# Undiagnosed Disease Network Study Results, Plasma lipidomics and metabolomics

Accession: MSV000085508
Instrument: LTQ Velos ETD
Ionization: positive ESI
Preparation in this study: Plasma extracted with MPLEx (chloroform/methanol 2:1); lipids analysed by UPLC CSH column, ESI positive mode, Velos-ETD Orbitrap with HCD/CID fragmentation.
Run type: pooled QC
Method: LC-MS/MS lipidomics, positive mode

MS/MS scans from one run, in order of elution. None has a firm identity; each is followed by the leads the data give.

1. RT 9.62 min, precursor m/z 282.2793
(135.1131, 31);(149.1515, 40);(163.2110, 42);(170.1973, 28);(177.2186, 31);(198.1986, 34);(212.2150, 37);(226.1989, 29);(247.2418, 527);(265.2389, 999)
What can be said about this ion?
Ion formula probably C18H36NO+.

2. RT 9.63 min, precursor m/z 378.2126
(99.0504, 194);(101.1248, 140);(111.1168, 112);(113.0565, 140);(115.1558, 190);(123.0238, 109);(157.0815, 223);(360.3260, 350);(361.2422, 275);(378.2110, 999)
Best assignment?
Ion formula probably C17H32NO8+. This scan alone may not settle the call.

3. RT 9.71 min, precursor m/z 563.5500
(97.0648, 171) "C6H9O+";(109.1016, 138) "C8H13+";(113.0603, 119) "C6H9O2+";(117.0102, 153);(123.0427, 146);(123.0804, 157) "C8H11O+";(247.2421, 155) "C18H31+";(265.2511, 322);(282.2798, 999) "C18H36NO+";(544.4764, 179)
What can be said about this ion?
Ion formula probably C36H71N2O2+. (p = 0.80)

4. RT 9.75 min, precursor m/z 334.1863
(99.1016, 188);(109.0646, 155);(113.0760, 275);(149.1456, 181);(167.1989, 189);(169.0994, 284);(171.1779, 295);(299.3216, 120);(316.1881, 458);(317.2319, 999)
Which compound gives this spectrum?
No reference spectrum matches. Formula: undetermined. Small ions: 109.0646 C7H9O+.

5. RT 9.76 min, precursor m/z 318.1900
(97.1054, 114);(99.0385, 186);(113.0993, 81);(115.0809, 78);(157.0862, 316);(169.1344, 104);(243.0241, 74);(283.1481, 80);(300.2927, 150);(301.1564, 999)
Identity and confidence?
Ion formula C15H28NO6+; adduct and structure open. This scan alone may not settle the call. Some main peaks are unassigned, so the spectrum may be mixed.

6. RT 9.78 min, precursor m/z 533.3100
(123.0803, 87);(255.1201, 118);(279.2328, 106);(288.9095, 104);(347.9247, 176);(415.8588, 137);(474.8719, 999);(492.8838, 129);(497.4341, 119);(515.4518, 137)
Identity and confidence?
Ion formula probably C30H45O8+. This scan alone may not settle the call.

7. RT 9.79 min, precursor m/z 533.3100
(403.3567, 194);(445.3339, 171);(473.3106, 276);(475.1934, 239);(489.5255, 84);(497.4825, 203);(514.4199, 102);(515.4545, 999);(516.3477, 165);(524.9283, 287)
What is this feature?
Ion formula probably C30H45O8+. This scan alone may not settle the call.

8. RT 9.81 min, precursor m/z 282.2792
(95.0853, 84) "C7H11+";(97.1010, 128) "C7H13+";(111.1168, 104) "C8H15+";(114.0913, 102) "C6H12NO+";(128.1071, 84) "C7H14NO+";(135.1169, 108) "C10H15+";(149.1326, 103) "C11H17+";(247.2422, 341) "C18H31+";(265.2527, 303) "C18H33O+";(282.2794, 999) "C18H36NO+ (precursor)"
Identity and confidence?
A weak lead: FA 18:1 amide, C18H35NO, [M+H]+. (p = 0.53)

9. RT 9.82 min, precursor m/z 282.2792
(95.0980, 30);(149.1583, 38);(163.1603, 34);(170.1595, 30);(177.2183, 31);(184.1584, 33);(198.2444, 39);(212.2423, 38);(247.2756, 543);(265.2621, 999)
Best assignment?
Ion formula C18H36NO+; adduct and structure open. This scan alone may not settle the call. Some main peaks are unassigned, so the spectrum may be mixed.

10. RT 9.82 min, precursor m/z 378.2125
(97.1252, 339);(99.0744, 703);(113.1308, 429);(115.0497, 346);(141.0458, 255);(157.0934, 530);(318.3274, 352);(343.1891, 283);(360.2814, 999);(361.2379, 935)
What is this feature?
Ion formula probably C17H32NO8+. This scan alone may not settle the call.

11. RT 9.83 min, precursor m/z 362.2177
(97.0646, 785) "C6H9O+";(99.0439, 999) "C5H7O2+";(101.0597, 390) "C5H9O2+";(111.0806, 282) "C7H11O+";(113.0596, 500) "C6H9O2+";(115.0753, 465) "C6H11O2+";(123.0805, 255) "C8H11O+";(319.8320, 323);(320.8384, 340);(362.2124, 700)
Identity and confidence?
C17H32NO7+; most likely C17H28O7 as [M+NH4]+. No structure assigned. (p = 0.77)

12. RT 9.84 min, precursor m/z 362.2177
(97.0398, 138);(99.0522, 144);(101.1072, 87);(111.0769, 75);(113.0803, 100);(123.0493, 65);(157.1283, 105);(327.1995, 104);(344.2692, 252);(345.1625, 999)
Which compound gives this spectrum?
Ion formula C17H32NO7+; adduct and structure open. This scan alone may not settle the call.

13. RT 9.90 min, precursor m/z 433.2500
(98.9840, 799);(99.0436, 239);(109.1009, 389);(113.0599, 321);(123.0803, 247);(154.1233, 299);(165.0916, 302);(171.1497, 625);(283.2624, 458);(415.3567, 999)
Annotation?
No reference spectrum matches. Formula: undetermined. Small ions: 171.1497 C9H19N2O+, 165.0916 C10H13O2+, 154.1233 C9H16NO+, 123.0803 C8H11O+, 113.0599 C6H9O2+, 109.1009 C8H13+.

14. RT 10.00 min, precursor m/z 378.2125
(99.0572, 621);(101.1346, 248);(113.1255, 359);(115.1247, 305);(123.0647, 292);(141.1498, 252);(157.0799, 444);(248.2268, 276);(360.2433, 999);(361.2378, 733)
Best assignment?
Ion formula probably C17H32NO8+. This scan alone may not settle the call.

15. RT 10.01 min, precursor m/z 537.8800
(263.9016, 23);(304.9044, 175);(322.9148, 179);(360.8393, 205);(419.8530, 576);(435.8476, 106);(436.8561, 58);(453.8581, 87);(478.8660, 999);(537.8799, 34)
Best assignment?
Likely inorganic or metal-containing ion. (p = 0.80)

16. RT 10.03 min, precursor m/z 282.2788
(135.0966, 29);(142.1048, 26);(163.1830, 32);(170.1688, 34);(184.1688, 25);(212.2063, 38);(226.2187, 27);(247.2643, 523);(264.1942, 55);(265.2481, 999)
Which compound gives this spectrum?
Ion formula probably C18H36NO+.

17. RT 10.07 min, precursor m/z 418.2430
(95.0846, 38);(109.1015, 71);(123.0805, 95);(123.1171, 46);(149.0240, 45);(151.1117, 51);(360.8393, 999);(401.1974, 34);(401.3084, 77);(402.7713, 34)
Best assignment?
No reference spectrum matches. Formula: undetermined. Small ions: 151.1117 C10H15O+, 123.0805 C8H11O+, 109.1015 C8H13+.

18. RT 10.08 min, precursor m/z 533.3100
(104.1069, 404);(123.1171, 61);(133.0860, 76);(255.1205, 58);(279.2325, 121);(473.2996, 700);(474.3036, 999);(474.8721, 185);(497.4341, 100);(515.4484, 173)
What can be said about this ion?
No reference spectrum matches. Formula: undetermined. Small ions: 133.0860 C6H13O3+, 123.1171 C9H15+, 104.1069 C5H14NO+.

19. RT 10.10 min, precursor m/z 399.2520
(98.9840, 114) "H4O4P+";(101.0959, 138) "C6H13O+ from *CCOCCCC";(123.0416, 92);(125.0000, 60) "C2H6O4P+";(143.0105, 249) "C2H8O5P+";(199.0731, 999) "C6H16O5P+";(267.1204, 126);(299.1622, 159) "C12H28O6P+ from *OP(=O)(OCCOCCCC)OCCOCCCC";(310.3099, 75);(381.3157, 73)
Which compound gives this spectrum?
[M+H]+ of C18H39O7P, probably Tri(butoxyethyl)phosphate, CCCCOCCOP(=O)(OCCOCCCC)OCCOCCCC. Likely class: Organic phosphoric acids and derivatives. (p = 0.88).
Chance of each structure for C18H39O7P [M+H]+: Tri(butoxyethyl)phosphate, CCCCOCCOP(=O)(OCCOCCCC)OCCOCCCC (0.88); none of these (0.12)

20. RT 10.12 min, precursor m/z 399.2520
(199.0720, 140);(225.1203, 14);(255.1537, 13);(267.1207, 16);(269.1596, 16);(299.1983, 999) "C13H32O5P+";(311.1872, 14);(339.2150, 17);(353.4130, 21);(381.2962, 106)
Which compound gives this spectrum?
[M+H]+ of C18H39O7P, probably Tri(butoxyethyl)phosphate, CCCCOCCOP(=O)(OCCOCCCC)OCCOCCCC. Likely class: Organic phosphoric acids and derivatives. This scan alone may not settle the call. (p = 0.85).
Chance of each structure for C18H39O7P [M+H]+: Tri(butoxyethyl)phosphate, CCCCOCCOP(=O)(OCCOCCCC)OCCOCCCC (0.85); none of these (0.15)

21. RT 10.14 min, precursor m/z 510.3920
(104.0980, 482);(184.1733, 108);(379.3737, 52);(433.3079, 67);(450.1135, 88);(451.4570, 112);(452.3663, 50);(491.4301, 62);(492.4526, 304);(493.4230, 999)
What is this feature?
Ion formula probably C26H57NO6P+. This scan alone may not settle the call.

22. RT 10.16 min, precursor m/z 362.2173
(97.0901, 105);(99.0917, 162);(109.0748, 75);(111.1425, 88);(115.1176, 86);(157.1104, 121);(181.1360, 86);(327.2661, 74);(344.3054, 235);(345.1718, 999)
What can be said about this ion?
Ion formula C17H32NO7+; adduct and structure open. This scan alone may not settle the call.

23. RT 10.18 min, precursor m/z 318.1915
(95.0854, 89) "C7H11+";(97.0646, 428) "C6H9O+";(99.0438, 999) "C5H7O2+";(101.0596, 150) "C5H9O2+";(113.0598, 110) "C6H9O2+";(115.0753, 339) "C6H11O2+";(123.0801, 110) "C8H11O+";(141.0909, 105) "C8H13O2+";(145.0500, 59) "C6H9O4+";(157.0860, 415) "C8H13O3+"
Identity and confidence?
C15H28NO6+; most likely C15H24O6 as [M+NH4]+. No structure assigned. (p = 0.87).
Chance of each structure for C15H24O6 [M+NH4]+: CC=COC1C(C2COC(C)(C)O2)OC2OC(C)(C)OC21 (0.11); none of these (0.89)

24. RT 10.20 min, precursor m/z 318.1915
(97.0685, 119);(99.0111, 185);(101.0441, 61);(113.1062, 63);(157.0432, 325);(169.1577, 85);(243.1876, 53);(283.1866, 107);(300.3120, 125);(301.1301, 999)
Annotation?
Ion formula C15H28NO6+; adduct and structure open. This scan alone may not settle the call. Some main peaks are unassigned, so the spectrum may be mixed.

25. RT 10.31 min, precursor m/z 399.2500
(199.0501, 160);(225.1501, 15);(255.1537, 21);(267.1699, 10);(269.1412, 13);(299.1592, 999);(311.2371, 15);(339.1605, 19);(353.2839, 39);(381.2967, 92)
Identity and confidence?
Ion formula C18H40O7P+; adduct and structure open. This scan alone may not settle the call.

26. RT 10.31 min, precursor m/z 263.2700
(95.0851, 35);(104.9923, 98);(109.1013, 38);(123.0804, 38);(132.1384, 999) "C7H18NO+";(203.1064, 33);(217.1589, 39);(245.1540, 82);(245.1894, 33);(245.2266, 103)
What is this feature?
Ion formula probably C14H35N2O2+. (p = 0.74)

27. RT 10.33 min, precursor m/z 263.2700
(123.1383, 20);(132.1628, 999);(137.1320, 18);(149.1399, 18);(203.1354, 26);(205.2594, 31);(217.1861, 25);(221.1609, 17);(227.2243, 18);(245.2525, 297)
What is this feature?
Ion formula probably C14H35N2O2+. This scan alone may not settle the call. Some main peaks are unassigned, so the spectrum may be mixed.

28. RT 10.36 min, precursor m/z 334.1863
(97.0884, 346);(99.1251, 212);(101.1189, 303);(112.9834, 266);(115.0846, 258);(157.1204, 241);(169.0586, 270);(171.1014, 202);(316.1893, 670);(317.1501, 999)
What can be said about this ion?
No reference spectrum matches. Formula: undetermined. Small ions: 171.1014 C9H15O3+.

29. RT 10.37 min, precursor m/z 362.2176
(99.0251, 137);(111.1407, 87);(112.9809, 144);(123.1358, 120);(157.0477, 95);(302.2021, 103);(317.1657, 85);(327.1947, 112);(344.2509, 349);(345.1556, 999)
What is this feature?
Ion formula probably C17H32NO7+. This scan alone may not settle the call.

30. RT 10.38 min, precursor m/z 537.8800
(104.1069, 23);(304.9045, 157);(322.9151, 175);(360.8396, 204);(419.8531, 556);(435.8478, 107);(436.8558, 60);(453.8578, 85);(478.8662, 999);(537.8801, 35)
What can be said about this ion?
Likely inorganic or metal-containing ion. (p = 0.80)

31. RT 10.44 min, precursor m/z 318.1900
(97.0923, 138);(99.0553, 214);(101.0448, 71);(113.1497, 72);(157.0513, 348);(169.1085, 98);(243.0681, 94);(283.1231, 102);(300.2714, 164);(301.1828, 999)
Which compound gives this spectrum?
Ion formula C15H28NO6+; adduct and structure open. This scan alone may not settle the call. Some main peaks are unassigned, so the spectrum may be mixed.

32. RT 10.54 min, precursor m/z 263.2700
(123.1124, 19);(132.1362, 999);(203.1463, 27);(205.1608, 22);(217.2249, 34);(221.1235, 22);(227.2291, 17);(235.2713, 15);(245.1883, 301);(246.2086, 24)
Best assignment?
Ion formula probably C14H35N2O2+. This scan alone may not settle the call. Some main peaks are unassigned, so the spectrum may be mixed.

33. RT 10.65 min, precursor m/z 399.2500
(199.0391, 144);(224.9664, 14);(255.1534, 26);(269.1688, 15);(299.1248, 999) "C11H24O7P+";(311.1756, 14);(339.1425, 22);(353.2833, 38);(363.1792, 11);(381.2575, 84)
Identity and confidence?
[M+H]+ of C18H39O7P, probably Tri(butoxyethyl)phosphate, CCCCOCCOP(=O)(OCCOCCCC)OCCOCCCC. Likely class: Organic phosphoric acids and derivatives. This scan alone may not settle the call. (p = 0.85).
Chance of each structure for C18H39O7P [M+H]+: Tri(butoxyethyl)phosphate, CCCCOCCOP(=O)(OCCOCCCC)OCCOCCCC (0.85); none of these (0.15)

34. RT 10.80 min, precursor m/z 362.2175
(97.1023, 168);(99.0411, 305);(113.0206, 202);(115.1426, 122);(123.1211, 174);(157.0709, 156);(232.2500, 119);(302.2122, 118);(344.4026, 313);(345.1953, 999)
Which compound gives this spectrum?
Ion formula C17H32NO7+; adduct and structure open. This scan alone may not settle the call.
